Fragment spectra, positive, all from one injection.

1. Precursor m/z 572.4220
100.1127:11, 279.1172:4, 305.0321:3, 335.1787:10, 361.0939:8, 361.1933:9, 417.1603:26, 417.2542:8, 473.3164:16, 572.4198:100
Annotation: By mass alone: 100.1127 C6H14N+. No formula scored well. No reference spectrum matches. Elutes at 4.6 min.

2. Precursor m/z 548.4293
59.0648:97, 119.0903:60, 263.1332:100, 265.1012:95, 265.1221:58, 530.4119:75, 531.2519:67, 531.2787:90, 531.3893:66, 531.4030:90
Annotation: The ion is C33H58NO5+. This scan alone may not settle the call. Elutes at 4.6 min.

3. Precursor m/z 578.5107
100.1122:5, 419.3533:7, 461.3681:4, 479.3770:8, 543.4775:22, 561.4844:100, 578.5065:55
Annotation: Precursor loses NH3 to 561.4844, H2O + NH3 to 543.4775. No formula scored well. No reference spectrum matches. Elutes at 4.4 min.

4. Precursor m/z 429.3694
88.1135:4, 100.1130:8, 137.0945:5, 165.0912:100 C10H13O2+, 191.1054:5, 205.1217:7 C13H17O2+, 429.3740:64 C29H49O2+ (precursor)
Annotation: The ion is C29H49O2+. This scan alone may not settle the call. Estimated probability 0.94. Elutes at 5.0 min.

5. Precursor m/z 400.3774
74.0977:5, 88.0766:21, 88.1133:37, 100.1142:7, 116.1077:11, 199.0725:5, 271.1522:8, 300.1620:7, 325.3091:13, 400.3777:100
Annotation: Likely formula C24H49NO3 ([M+H]+, ion C24H50NO3+). Elutes at 4.3 min.

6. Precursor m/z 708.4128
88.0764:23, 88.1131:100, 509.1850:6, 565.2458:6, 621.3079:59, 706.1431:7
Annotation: By mass alone: 88.1131 C5H14N+, 88.0764 C4H10NO+. No formula scored well. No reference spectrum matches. Elutes at 4.7 min.

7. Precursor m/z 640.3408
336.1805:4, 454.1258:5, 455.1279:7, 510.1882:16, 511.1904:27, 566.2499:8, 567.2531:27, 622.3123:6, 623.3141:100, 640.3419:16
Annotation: Precursor loses NH3 to 623.3141. No formula scored well. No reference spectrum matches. Elutes at 4.7 min.

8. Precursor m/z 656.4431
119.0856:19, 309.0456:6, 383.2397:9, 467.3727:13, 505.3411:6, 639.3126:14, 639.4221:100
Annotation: Precursor loses NH3 to 639.4221. By mass alone: 119.0856 C9H11+. No formula scored well. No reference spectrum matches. Elutes at 4.9 min.

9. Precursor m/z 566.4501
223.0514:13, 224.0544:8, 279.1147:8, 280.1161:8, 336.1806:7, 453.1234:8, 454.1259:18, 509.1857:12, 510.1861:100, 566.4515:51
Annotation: Tentative composition C30H65NO6P+. Elutes at 4.7 min.

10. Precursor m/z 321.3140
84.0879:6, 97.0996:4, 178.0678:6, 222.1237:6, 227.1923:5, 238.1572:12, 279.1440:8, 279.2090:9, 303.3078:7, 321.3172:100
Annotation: Tentative composition C22H41O+. This scan alone may not settle the call. Elutes at 4.5 min.

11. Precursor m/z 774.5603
184.0732:24 C5H15NO4P+, 756.5505:92 C42H79NO8P+ (loss of H2O), 774.5601:100 C42H81NO9P+ (precursor)
Annotation: Likely the lipid PC 34:2;O (C42H80NO9P, [M+H]+). Estimated probability 0.75. Elutes at 4.3 min.

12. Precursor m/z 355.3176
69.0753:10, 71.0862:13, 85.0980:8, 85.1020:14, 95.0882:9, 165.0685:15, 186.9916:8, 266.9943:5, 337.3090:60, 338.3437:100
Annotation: Tentative composition C22H43O3+. This scan alone may not settle the call. Elutes at 4.7 min.

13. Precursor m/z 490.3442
100.1132:59, 249.0652:9, 305.1309:18 C17H22O3P+ (loss of C12H27N), 361.1912:56 C21H30O3P+ (loss of C8H19N), 391.2760:7, 417.2524:48, 473.3173:100 C29H46O3P+ (loss of NH3)
Annotation: Tentative composition C29H49NO3P+. Estimated probability 0.64. Elutes at 4.6 min.

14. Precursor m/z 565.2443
215.1431:3 C15H19O+, 223.0520:18 C11H12O3P+, 271.2056:5 C19H27O+, 279.1141:12, 335.1767:7, 397.0581:5, 453.1218:19 C21H27O7P2+ (loss of C8H16), 509.1848:74 C25H35O7P2+ (loss of C4H8), 565.2461:100 C29H43O7P2+ (precursor)
Annotation: Tentative composition C29H43O7P2+. Estimated probability 0.58. Elutes at 4.7 min.

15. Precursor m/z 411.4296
74.1010:5, 83.0874:7, 84.0805:5 C5H10N+, 88.1139:27, 100.1124:44 C6H14N+, 310.1739:6, 311.2937:6, 312.3262:100 C20H42NO+ (loss of C6H13N), 324.3271:34 C21H42NO+ (loss of C5H13N), 411.4320:52 C26H55N2O+ (precursor)
Annotation: Tentative composition C26H55N2O+. This scan alone may not settle the call. Estimated probability 0.71. Elutes at 4.4 min.
Ranked candidates for C26H55N2O [M]+: dimethyl-[3-(octadecanoylamino)propyl]-propylazanium, CCCCCCCCCCCCCCCCCC(=O)NCCC[N+](C)(C)CCC 7% | diethyl-methyl-[3-(octadecanoylamino)propyl]azanium, CCCCCCCCCCCCCCCCCC(=O)NCCC[N+](C)(CC)CC 6% | none of these 87%

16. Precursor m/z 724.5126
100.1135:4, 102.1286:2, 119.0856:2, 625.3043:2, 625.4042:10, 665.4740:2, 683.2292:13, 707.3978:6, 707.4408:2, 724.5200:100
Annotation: By mass alone: 119.0856 C9H11+, 102.1286 C6H16N+. No formula scored well. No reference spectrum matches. Elutes at 5.0 min.

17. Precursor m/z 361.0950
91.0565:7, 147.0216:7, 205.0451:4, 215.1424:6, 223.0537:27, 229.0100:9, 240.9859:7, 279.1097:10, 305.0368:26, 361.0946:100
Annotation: Tentative composition C15H23O6P2+. Possibly formed in the source. Elutes at 4.6 min.

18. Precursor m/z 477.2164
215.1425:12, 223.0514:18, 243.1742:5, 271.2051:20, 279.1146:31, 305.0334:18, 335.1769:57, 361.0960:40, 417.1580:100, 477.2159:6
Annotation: Ranked ion formulas (unconfirmed): C31H29N2O3+, score 0.10. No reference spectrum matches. Elutes at 4.6 min.

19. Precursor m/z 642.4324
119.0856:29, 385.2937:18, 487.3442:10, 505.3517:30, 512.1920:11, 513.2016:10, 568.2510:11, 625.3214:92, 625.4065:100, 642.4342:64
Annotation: Precursor loses NH3 to 625.4065. By mass alone: 119.0856 C9H11+. No formula scored well. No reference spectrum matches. Elutes at 4.6 min.

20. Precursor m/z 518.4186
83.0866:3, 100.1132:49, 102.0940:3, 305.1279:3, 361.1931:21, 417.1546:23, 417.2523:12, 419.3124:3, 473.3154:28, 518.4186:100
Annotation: By mass alone: 100.1132 C6H14N+, 83.0866 C6H11+. No formula scored well. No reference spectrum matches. Elutes at 4.6 min.

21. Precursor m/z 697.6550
184.0732:16, 360.3233:100 C22H43NNaO+, 514.4471:17, 582.5322:11, 638.4428:22, 697.6505:20
Annotation: Tentative composition C44H86N2NaO2+. Estimated probability 0.89. Elutes at 4.5 min.

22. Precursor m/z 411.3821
57.0722:3, 67.0573:8, 109.1023:77 C8H13+, 127.1129:11 C8H15O+, 393.3760:16, 411.3837:100 C26H51O3+ (precursor)
Annotation: Tentative composition C26H51O3+. This scan alone may not settle the call. Estimated probability 0.78. Elutes at 4.5 min.
Ranked candidates for C26H50O3 [M+H]+: 4-(oxolan-2-yl)butan-2-yl octadecanoate, CCCCCCCCCCCCCCCCCC(=O)OC(C)CCC1CCCO1 9% | octyl (Z,12R)-12-hydroxyoctadec-9-enoate, CCCCCCCCOC(=O)CCCCCCCC=CCC(O)CCCCCC 6% | none of these 85%

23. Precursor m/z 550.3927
165.0909:100 C10H13O2+, 205.1205:4, 429.3712:30 C29H49O2+ (loss of C3H7NO2S), 433.3896:5 C29H53S+ (loss of C3H3NO4), 490.2638:9, 533.4169:8, 550.3941:84 C32H56NO4S+ (precursor)
Annotation: Tentative composition C32H56NO4S+. Class: Prenol lipids. Estimated probability 0.87. Elutes at 4.5 min.

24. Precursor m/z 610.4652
165.0914:29 C10H13O2+, 266.9976:4, 355.0751:5, 431.3883:100 C29H51O2+ (loss of C6H13NO5), 493.4889:6, 494.2631:5, 550.3148:24, 593.4490:6, 610.4673:82 C35H64NO7+ (precursor)
Annotation: Likely formula C35H60O7 ([M+NH4]+, ion C35H64NO7+). This scan alone may not settle the call. Estimated probability 0.71. Elutes at 5.0 min.
Ranked candidates for C35H60O7 [M+NH4]+: Cc1c(C)c2c(c(C)c1OC1OC(CO)C(O)C(O)C1O)CCC(C)(CCCC(C)CCCC(C)CCCC(C)C)O2 28% | CCCCCCCCCCCCCCCCC1(C)CCc2c(C)c(OC3OC(CO)C(O)C(O)C3O)c(C)c(C)c2O1 4% | none of these 68%

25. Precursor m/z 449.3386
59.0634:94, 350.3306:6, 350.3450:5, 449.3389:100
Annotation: Tentative composition C29H46NaO2+. Another ion of the same compound would help confirm this. Elutes at 4.9 min.

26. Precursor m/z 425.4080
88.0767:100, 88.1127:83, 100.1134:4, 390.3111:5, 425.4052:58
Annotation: Ranked ion formulas (unconfirmed): C26H53N2O2+, score 0.64. The first would be C26H52N2O2 as [M+H]+. Under C26H53N2O2+: fragments: 88.1127 C5H14N+, 88.0767 C4H10NO+. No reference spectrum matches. Elutes at 4.5 min.

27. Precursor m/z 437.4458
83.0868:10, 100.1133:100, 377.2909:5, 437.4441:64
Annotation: Tentative composition C28H57N2O+. This scan alone may not settle the call. Elutes at 4.5 min.

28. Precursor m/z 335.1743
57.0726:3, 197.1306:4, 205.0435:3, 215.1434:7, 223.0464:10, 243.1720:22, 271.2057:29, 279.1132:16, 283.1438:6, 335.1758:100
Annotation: Tentative composition C19H28O3P+. Possibly formed in the source. Elutes at 4.6 min.

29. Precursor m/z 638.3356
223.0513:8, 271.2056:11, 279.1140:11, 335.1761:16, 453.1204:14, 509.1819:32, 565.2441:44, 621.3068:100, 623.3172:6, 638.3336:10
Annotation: Tentative composition C33H54NO7P2+. Another ion of the same compound would help confirm this. Elutes at 4.7 min.

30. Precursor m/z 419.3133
57.0729:7, 71.0877:16, 85.1026:12, 127.1483:13 C9H19+, 149.0227:82 C8H5O3+, 275.1644:21 C17H23O3+ (loss of C9H20O), 293.1748:9 C17H25O4+ (loss of C9H18), 419.3154:100 C26H43O4+ (precursor)
Annotation: [M+H]+ of C26H42O4; probably Diisononyl phthalate, CC(C)CCCCCCOC(=O)c1ccccc1C(=O)OCCCCCCC(C)C or a near isomer. Class: Benzene and substituted derivatives. Estimated probability 0.76. Elutes at 4.8 min.
Ranked candidates for C26H42O4 [M+H]+: Diisononyl phthalate, CC(C)CCCCCCOC(=O)c1ccccc1C(=O)OCCCCCCC(C)C 76% | Bis(3,5,5-trimethylhexyl) phthalate, CC(CCOC(=O)c1ccccc1C(=O)OCCC(C)CC(C)(C)C)CC(C)(C)C 8% | none of these 16%

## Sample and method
Run type: pooled QC
Method: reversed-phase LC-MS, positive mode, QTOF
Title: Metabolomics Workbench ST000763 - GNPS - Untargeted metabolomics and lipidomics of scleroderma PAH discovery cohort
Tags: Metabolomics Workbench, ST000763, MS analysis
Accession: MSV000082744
